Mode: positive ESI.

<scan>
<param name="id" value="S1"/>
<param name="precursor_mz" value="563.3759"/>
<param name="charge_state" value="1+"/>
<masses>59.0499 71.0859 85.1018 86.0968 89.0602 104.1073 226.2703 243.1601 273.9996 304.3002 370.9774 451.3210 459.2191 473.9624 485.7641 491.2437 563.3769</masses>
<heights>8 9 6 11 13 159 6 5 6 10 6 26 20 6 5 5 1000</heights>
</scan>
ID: Ion formula C27H56NaO10+; adduct and structure open. This ion alone may not settle the call. tR 22.4 min.

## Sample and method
Organism or sample type: Bathymodiolus azoricus
MS platform: Q Exactive
Preparation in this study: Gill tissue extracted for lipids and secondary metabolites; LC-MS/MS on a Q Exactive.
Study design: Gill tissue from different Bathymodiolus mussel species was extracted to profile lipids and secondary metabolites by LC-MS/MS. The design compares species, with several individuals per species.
Material: gill tissue
Title: Bathymodiolus comp
